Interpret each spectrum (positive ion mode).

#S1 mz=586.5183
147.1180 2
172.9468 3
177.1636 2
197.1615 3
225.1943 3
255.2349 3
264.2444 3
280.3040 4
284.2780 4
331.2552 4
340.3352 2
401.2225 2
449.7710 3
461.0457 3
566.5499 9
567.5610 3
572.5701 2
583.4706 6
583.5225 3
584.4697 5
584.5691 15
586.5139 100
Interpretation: Composition C36H69NNaO3+; not identified further. This ion alone may not settle the call. RT = 9.8 min

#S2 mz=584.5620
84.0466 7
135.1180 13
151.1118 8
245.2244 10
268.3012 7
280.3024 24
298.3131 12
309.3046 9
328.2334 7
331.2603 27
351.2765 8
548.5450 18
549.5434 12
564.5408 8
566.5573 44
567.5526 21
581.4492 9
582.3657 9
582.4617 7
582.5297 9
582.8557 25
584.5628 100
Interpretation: Best ion formula, uncertain: C36H74NO4+. RT = 9.8 min

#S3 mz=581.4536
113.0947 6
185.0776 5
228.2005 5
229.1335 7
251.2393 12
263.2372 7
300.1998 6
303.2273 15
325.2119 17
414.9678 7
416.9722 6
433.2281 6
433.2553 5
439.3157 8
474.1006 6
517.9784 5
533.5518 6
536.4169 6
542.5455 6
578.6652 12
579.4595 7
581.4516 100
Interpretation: Best ion formula, uncertain: C36H62NaO4+. This scan alone may not settle the call. RT = 10.1 min

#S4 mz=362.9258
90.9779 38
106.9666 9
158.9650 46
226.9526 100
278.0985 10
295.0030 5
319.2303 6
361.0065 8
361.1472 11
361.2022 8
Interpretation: Reads as inorganic or metal-containing ion. (p = 0.80). RT = 10.1 min

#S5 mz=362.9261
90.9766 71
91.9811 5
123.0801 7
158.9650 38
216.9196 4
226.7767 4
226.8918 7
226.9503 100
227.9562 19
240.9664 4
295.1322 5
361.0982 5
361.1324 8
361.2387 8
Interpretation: Reads as inorganic or metal-containing ion. (p = 0.80). RT = 10.2 min

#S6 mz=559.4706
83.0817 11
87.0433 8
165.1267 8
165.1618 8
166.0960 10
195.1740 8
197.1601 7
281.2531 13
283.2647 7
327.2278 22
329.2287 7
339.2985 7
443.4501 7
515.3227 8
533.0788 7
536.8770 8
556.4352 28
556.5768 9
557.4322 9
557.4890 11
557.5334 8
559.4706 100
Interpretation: Best ion formula, uncertain: C36H63O4+. This scan alone may not settle the call. RT = 10.0 min

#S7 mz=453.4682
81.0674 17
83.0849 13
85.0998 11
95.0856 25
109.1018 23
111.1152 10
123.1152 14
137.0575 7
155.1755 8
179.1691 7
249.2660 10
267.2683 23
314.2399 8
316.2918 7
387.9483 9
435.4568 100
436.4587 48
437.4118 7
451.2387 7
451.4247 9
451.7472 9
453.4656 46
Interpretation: Best ion formula, uncertain: C30H61O2+. (p = 0.84). RT = 9.9 min.
Assigned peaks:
- 83.0849 = C6H11+
- 95.0856 = C7H11+
- 109.1018 = C8H13+
- 267.2683 = C18H35O+
- 435.4568 = C30H59O+ loss of H2O
- 453.4656 = C30H61O2+ precursor
Chance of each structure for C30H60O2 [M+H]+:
- FA 30:0, CCCCCCCCCCCCCCCCCCCCCCCCCCCCCC(=O)O 0.07
- 27-hydroxytriacontan-6-one, CCCCCC(=O)CCCCCCCCCCCCCCCCCCCCC(O)CCC 0.04
- something else 0.89

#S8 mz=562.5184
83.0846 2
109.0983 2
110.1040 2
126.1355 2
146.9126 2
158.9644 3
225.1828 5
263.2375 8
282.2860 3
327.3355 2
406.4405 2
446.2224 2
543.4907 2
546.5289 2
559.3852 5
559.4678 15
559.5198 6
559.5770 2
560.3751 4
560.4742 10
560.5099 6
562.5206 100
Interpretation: Best ion formula, uncertain: C36H68NO3+. This scan alone may not settle the call. RT = 10.0 min

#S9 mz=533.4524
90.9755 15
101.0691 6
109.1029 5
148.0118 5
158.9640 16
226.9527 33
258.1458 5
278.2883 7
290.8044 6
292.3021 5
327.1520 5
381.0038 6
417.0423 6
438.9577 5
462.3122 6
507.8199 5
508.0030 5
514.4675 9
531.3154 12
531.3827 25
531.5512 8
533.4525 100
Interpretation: Best ion formula, uncertain: C32H62NaO4+. This ion alone may not settle the call. RT = 9.9 min

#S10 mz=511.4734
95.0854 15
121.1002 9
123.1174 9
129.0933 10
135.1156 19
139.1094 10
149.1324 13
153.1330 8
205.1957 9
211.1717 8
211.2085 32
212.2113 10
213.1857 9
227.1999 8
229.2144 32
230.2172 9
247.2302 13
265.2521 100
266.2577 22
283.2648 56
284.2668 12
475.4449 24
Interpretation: Best ion formula, uncertain: C32H63O4+. RT = 10.0 min

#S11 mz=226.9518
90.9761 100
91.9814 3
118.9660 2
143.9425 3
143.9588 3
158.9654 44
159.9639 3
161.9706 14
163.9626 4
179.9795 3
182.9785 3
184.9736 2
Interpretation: Reads as inorganic or metal-containing ion. (p = 0.80). RT = 9.8 min

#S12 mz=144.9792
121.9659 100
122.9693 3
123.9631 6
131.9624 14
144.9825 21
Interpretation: Reads as inorganic or metal-containing ion. (p = 0.80). RT = 9.9 min

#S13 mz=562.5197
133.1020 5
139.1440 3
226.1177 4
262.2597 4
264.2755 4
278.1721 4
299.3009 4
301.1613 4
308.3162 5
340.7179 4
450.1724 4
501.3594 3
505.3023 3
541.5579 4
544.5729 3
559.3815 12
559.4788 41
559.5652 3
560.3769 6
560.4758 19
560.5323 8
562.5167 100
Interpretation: Composition C36H68NO3+; not identified further. This scan alone may not settle the call. RT = 10.0 min

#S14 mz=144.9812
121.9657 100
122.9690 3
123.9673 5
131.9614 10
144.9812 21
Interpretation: Reads as inorganic or metal-containing ion. (p = 0.80). RT = 10.2 min

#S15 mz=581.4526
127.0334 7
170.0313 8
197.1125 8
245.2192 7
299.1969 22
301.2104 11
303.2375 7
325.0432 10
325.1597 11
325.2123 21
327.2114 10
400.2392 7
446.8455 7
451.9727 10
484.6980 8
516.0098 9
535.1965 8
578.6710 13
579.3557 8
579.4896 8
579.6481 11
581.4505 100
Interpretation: Best ion formula, uncertain: C36H62NaO4+. This scan alone may not settle the call. RT = 10.1 min

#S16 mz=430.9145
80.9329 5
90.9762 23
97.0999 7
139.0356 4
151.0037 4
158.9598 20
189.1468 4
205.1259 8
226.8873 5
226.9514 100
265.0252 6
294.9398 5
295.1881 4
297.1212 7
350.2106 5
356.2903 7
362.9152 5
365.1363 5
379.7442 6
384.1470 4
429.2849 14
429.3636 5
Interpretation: Reads as inorganic or metal-containing ion. (p = 0.80). RT = 9.9 min

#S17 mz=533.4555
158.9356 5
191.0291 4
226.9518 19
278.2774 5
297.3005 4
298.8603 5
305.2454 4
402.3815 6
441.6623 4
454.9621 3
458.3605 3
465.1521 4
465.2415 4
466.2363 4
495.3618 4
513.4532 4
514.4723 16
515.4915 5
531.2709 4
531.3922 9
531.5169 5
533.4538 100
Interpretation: Composition C32H62NaO4+; not identified further. This ion alone may not settle the call. RT = 10.0 min

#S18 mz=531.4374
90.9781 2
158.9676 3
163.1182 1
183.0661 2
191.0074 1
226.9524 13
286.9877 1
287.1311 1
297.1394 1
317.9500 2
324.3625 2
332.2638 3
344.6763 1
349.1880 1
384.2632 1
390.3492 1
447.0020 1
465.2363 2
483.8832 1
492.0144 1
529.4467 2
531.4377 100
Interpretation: Best ion formula, uncertain: C32H60NaO4+. This ion alone may not settle the call. RT = 10.1 min

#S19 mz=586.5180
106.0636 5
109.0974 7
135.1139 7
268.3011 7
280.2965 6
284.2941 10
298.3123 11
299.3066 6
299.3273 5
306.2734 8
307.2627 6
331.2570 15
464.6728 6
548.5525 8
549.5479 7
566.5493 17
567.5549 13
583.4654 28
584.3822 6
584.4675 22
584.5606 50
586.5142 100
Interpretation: Composition C36H69NNaO3+; not identified further. This ion alone may not settle the call. Much of the strong signal is not assigned to this ion. RT = 9.8 min

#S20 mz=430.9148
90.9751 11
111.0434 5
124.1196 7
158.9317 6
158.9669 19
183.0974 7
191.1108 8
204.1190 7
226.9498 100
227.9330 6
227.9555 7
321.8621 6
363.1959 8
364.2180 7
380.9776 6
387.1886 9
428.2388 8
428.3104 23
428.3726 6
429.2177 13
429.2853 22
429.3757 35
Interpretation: Reads as inorganic or metal-containing ion. This scan alone may not settle the call. (p = 0.65). RT = 9.9 min

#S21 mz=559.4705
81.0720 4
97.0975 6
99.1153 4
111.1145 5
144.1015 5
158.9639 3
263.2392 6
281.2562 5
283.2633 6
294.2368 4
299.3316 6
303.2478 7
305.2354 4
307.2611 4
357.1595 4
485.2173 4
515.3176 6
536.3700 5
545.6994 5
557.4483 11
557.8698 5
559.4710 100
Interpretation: Best ion formula, uncertain: C36H63O4+. This scan alone may not settle the call. RT = 10.2 min

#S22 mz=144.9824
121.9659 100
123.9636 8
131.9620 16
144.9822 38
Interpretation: Reads as inorganic or metal-containing ion. (p = 0.80). RT = 9.8 min

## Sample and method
Organism: Homo sapiens
Instrument: impact
Extract: ethanol-water (9:1)
Clinical group: healthy
Time: day 12
Material: feces
Method: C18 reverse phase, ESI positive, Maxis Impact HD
Project: Malawi Legume Study
Tags: Stool, metabolomics
Accession: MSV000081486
